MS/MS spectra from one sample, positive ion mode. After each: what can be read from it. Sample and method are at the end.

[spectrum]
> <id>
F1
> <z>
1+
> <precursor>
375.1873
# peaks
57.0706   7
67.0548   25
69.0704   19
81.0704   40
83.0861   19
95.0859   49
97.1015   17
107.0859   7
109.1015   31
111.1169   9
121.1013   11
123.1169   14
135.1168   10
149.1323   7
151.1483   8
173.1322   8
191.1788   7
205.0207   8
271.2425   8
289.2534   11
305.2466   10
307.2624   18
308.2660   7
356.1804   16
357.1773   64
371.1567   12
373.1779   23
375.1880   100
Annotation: Tentative formulas, best first: C15H27N4O7+ 0.51. Top candidate: [M+H]+ of C15H26N4O7. Under C15H27N4O7+: assigned ions: 357.1773 C15H25N4O6+, 205.0207 C4H5N4O6+, 173.1322 C13H17+, 151.1483 C11H19+, 149.1323 C11H17+, 135.1168 C10H15+, 123.1169 C9H15+, 121.1013 C9H13+, 111.1169 C8H15+, 109.1015 C8H13+, 107.0859 C8H11+, 97.1015 C7H13+, 95.0859 C7H11+, 83.0861 C6H11+, 81.0704 C6H9+, 69.0704 C5H9+, 67.0548 C5H7+, 57.0706 C4H9+. Precursor loses H2O to 357.1773. RT = 2163 s

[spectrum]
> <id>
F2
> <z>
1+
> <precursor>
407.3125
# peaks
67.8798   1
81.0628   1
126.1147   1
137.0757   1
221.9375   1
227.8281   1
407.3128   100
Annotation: The ion is C23H44NaO4+. This ion alone may not settle the call. RT = 2164 s

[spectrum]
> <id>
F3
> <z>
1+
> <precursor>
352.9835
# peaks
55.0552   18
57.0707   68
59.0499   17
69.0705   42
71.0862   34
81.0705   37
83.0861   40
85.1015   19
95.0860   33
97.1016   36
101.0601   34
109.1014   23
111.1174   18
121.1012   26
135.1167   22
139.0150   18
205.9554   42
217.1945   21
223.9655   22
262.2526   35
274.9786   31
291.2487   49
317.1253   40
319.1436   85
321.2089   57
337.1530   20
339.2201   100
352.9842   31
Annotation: Fragments with one fitting formula: 135.1167 C10H15+, 121.1012 C9H13+, 111.1174 C8H15+, 109.1014 C8H13+, 101.0601 C5H9O2+, 97.1016 C7H13+, 95.0860 C7H11+, 85.1015 C6H13+, 83.0861 C6H11+, 81.0705 C6H9+, 71.0862 C5H11+, 69.0705 C5H9+, 59.0499 C3H7O+, 57.0707 C4H9+. RT = 2164 s

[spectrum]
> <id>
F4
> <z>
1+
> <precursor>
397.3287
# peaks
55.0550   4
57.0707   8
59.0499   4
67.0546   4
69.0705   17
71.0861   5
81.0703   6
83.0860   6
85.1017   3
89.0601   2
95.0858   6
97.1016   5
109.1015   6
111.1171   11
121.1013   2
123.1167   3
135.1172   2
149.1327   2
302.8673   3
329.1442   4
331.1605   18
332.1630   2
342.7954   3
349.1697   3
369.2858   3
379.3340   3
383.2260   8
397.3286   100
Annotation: Ion formula probably C22H46NaO4+. Estimated probability 0.58. RT = 2164 s.
Peak formulas, by exact mass: 55.0550 C4H7+ | 57.0707 C4H9+ | 59.0499 C3H7O+ | 67.0546 C5H7+ | 69.0705 C5H9+ | 71.0861 C5H11+ | 81.0703 C6H9+ | 83.0860 C6H11+ | 85.1017 C6H13+ | 95.0858 C7H11+ | 97.1016 C7H13+ | 109.1015 C8H13+ | 111.1171 C8H15+ | 121.1013 C9H13+ | 123.1167 C9H15+ | 135.1172 C10H15+ | 149.1327 C11H17+ | 397.3286 precursor

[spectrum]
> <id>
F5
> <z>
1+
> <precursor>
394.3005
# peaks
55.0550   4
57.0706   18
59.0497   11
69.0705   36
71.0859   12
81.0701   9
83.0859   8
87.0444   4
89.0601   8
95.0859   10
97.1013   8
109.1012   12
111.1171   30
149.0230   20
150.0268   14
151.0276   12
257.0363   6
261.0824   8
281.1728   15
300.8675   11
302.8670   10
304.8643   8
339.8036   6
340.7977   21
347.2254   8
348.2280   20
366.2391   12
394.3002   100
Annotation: Ion C22H42NaO4+, likely [M+Na]+ of C22H42O4; structure open. What was isolated is the M+1 isotope of that ion. Estimated probability 0.71. RT = 2164 s

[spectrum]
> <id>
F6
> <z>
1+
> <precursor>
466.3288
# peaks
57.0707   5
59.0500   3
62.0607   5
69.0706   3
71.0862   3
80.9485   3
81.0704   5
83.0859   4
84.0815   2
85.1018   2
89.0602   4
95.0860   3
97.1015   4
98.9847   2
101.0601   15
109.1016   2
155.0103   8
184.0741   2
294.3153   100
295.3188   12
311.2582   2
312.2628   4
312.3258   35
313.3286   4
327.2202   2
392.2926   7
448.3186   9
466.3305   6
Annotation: Ion C23H49NO6P+, likely [M+H]+ of C23H48NO6P; structure open. Estimated probability 0.95. RT = 2165 s.
Peak formulas, by exact mass: 57.0707 C4H9+ | 62.0607 C2H8NO+ | 81.0704 C6H9+ | 97.1015 C7H13+ | 101.0601 C5H9O2+ | 155.0103 C3H8O5P+ | 294.3153 C20H40N+ (C3H9O6P lost) | 312.3258 C20H42NO+ (C3H7O5P lost) | 392.2926 C20H43NO4P+ (C3H6O2 lost) | 448.3186 C23H47NO5P+ (H2O lost) | 466.3305 precursor

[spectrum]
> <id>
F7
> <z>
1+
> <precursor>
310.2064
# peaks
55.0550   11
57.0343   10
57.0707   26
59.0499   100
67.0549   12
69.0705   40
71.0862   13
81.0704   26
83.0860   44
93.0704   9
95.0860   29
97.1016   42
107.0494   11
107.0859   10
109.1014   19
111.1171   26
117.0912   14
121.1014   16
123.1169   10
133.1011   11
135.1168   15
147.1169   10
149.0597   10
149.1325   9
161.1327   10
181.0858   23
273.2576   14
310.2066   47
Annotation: Fragments with one fitting formula: 161.1327 C12H17+, 149.1325 C11H17+, 147.1169 C11H15+, 135.1168 C10H15+, 123.1169 C9H15+, 121.1014 C9H13+, 117.0912 C6H13O2+, 111.1171 C8H15+, 109.1014 C8H13+, 107.0859 C8H11+, 107.0494 C7H7O+, 97.1016 C7H13+, 95.0860 C7H11+, 93.0704 C7H9+, 83.0860 C6H11+, 81.0704 C6H9+, 71.0862 C5H11+, 69.0705 C5H9+, 67.0549 C5H7+, 59.0499 C3H7O+, 57.0707 C4H9+, 57.0343 C3H5O+, 55.0550 C4H7+. RT = 2165 s

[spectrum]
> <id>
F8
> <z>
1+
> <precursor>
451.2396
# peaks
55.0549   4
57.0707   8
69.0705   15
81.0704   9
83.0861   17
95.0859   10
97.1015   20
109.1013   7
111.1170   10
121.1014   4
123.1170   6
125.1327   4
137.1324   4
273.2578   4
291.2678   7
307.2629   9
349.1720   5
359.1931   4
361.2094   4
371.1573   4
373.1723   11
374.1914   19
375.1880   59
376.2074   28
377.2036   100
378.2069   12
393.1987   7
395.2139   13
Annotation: Fragments with one fitting formula: 123.1170 C9H15+, 111.1170 C8H15+, 109.1013 C8H13+, 97.1015 C7H13+, 95.0859 C7H11+, 83.0861 C6H11+, 81.0704 C6H9+, 69.0705 C5H9+, 57.0707 C4H9+. RT = 2166 s

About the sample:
Sample origin: Bathymodiolus azoricus
MS platform: Q Exactive
Preparation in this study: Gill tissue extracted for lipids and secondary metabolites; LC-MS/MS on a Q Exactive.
Material: gill tissue
Study: Bathymodiolus comp
Accession: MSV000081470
